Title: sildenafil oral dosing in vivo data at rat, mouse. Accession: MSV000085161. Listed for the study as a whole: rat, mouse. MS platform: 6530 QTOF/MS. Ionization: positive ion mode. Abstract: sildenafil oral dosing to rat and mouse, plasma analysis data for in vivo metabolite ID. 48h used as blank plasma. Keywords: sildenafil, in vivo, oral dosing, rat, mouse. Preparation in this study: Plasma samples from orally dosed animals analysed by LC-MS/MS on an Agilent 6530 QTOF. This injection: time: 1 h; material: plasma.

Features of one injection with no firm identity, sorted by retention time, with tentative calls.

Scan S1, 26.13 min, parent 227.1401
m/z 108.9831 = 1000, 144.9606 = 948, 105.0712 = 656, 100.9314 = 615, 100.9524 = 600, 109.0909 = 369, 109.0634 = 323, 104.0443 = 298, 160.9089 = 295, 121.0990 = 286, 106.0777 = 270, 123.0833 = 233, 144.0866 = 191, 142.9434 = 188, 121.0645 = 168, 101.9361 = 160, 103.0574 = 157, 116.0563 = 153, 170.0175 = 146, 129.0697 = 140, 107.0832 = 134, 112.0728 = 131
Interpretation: Best ion formula, uncertain: C11H19N2O3+. This ion alone may not settle the call. Much of the strong signal is not assigned to this ion.

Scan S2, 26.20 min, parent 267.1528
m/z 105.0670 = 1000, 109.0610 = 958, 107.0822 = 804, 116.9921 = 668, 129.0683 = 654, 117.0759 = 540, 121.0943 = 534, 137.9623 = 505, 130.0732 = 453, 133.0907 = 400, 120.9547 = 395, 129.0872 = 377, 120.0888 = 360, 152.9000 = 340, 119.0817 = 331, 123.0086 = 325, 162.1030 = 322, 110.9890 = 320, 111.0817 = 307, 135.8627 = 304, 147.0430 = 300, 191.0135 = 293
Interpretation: Precursor loses C6H10O4 to 121.0943.

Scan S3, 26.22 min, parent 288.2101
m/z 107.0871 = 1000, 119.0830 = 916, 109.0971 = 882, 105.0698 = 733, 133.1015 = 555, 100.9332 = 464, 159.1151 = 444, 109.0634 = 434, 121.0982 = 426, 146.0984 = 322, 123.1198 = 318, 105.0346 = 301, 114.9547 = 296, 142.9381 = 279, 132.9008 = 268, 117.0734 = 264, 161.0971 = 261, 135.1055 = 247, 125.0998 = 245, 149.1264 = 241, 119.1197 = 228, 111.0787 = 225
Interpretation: No confident match or formula.

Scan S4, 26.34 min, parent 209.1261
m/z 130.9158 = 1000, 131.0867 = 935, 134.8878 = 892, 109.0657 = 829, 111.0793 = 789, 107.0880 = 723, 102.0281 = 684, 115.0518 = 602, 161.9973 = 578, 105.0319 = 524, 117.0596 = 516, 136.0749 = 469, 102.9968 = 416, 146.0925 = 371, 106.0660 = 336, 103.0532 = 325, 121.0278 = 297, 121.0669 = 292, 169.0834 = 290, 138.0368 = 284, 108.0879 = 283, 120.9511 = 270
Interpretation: Small ions: 146.0925 C5H12N3O2+.

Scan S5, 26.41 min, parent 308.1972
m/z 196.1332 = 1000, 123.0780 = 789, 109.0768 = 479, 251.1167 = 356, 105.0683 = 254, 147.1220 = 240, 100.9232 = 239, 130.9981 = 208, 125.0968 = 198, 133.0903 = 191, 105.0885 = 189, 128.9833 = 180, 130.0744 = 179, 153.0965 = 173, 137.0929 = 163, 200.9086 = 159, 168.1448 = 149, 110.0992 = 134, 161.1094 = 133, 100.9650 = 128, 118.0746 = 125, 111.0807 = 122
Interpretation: Best ion formula, uncertain: C16H26N3O3+.

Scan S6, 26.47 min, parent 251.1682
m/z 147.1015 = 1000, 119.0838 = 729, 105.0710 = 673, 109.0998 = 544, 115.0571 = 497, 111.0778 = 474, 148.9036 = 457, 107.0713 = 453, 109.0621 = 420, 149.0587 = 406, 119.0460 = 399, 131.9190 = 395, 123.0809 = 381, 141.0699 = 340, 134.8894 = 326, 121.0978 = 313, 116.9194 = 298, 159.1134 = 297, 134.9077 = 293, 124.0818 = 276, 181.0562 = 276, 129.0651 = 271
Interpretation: Small ions: 147.1015 C7H15O3+.

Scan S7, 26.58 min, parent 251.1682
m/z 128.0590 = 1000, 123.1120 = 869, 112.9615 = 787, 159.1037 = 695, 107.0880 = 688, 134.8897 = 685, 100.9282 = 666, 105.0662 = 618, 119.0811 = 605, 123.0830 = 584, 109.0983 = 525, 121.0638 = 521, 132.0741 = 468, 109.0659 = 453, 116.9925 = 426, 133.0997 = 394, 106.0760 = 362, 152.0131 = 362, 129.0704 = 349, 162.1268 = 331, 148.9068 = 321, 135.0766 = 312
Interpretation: Not annotated.

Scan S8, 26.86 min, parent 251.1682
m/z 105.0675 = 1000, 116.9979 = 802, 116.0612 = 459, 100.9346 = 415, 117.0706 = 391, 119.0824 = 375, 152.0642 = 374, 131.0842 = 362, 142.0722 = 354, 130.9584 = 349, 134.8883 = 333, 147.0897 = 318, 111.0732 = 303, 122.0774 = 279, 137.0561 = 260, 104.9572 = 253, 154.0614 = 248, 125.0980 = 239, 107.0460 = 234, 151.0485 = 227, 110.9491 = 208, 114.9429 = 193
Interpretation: Not annotated.

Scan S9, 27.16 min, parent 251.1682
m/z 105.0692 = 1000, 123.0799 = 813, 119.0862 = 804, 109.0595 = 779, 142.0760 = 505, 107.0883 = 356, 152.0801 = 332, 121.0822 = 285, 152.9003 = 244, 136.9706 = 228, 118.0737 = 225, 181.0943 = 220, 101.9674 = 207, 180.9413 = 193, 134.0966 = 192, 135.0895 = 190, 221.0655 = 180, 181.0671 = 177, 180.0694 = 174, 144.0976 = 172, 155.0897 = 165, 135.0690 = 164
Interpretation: Not annotated.

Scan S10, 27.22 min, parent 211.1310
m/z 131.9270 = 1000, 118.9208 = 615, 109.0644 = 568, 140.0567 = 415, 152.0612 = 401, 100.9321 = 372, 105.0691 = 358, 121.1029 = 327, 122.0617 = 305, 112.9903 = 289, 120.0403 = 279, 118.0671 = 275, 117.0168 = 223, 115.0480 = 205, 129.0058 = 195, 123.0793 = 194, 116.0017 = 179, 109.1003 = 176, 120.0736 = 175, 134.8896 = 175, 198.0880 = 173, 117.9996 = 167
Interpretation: Small ions: 109.0644 C7H9O+.

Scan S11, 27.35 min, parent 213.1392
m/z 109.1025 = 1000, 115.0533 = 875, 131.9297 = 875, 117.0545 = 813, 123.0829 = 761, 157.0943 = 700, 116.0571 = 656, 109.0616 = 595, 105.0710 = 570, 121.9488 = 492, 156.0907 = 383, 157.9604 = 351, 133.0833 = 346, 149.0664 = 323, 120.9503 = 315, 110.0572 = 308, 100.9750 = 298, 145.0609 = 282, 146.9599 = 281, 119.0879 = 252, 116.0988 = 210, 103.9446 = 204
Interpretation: Unassigned.

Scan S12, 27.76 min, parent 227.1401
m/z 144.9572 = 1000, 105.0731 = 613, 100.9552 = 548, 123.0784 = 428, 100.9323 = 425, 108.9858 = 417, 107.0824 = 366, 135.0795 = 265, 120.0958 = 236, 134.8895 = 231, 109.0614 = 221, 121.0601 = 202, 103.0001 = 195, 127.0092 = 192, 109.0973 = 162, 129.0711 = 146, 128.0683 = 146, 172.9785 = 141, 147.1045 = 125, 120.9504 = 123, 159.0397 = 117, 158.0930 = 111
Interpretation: Small ions: 158.0930 C6H12N3O2+.

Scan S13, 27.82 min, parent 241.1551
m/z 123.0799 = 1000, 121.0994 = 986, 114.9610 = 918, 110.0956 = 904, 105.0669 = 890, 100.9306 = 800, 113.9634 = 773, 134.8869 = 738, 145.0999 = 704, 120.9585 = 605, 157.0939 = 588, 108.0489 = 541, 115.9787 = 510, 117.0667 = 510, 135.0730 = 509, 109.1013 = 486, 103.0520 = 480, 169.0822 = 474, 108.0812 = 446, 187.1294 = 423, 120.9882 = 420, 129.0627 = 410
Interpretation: Best ion formula, uncertain: C12H21N2O3+. Much of the strong signal is not assigned to this ion.

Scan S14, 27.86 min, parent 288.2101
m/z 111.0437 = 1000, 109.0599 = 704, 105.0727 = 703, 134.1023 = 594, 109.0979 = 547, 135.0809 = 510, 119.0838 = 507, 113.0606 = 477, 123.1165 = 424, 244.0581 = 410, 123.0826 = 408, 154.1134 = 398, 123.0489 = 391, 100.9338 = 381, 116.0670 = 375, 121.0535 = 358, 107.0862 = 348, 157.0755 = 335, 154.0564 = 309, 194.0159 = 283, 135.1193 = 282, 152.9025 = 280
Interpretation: Small ions: 123.1165 C9H15+.

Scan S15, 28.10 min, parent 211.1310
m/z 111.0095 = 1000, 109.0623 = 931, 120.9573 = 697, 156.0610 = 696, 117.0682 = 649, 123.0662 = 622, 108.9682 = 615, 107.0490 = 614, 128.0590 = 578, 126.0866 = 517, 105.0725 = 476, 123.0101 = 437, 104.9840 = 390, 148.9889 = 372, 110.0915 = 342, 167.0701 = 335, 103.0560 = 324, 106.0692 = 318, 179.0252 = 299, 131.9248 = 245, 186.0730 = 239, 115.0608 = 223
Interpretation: Small ions: 107.0490 C7H7O+.

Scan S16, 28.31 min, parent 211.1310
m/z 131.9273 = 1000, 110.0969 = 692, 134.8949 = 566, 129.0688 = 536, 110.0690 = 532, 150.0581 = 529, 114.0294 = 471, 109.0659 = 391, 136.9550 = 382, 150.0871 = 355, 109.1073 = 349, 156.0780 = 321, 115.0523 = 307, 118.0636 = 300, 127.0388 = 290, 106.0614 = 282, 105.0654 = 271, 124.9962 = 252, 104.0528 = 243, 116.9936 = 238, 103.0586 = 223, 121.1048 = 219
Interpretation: Small ions: 127.0388 C6H7O3+.

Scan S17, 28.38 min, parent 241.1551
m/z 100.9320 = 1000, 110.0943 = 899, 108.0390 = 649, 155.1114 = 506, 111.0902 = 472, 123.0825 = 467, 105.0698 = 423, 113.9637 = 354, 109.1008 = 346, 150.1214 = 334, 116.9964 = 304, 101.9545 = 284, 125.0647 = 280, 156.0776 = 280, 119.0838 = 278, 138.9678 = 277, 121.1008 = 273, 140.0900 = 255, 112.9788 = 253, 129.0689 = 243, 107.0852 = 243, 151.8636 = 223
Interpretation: Best ion formula, uncertain: C12H21N2O3+. Much of the strong signal is not assigned to this ion.

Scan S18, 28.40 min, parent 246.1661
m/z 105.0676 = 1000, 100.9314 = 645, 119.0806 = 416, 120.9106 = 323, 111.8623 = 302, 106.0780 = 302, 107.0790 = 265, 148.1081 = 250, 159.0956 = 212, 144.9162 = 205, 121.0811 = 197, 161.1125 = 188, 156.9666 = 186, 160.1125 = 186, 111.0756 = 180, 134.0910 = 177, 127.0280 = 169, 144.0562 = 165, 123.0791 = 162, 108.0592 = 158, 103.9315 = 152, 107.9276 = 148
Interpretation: Unknown.

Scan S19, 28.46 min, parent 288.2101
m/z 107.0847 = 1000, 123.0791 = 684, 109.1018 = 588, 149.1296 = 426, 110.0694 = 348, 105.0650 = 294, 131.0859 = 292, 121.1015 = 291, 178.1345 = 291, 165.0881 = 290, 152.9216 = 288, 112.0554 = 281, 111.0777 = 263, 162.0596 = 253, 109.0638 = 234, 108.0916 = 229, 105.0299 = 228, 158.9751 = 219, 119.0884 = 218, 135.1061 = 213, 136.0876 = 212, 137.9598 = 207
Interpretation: Not annotated.

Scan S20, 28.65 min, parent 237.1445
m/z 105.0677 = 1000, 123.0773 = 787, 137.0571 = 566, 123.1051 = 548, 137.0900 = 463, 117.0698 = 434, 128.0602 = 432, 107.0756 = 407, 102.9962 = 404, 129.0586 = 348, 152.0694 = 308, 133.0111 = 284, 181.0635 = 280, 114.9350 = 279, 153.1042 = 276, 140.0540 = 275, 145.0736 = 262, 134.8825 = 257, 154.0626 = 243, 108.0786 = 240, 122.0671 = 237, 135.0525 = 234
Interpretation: Unknown.

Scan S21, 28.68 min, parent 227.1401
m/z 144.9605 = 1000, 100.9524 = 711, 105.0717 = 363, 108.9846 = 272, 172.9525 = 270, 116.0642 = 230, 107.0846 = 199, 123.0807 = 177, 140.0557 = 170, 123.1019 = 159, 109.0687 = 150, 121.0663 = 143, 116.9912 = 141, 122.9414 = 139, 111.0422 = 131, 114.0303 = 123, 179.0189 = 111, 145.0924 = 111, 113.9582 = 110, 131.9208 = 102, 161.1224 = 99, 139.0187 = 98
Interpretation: Unassigned.

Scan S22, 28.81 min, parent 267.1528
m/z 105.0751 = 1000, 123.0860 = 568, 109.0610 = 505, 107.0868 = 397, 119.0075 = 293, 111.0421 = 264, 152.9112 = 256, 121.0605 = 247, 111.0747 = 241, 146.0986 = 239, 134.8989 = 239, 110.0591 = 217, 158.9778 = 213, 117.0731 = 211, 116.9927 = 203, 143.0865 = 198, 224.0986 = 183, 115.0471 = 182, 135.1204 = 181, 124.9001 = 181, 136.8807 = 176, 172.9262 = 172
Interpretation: No annotation.
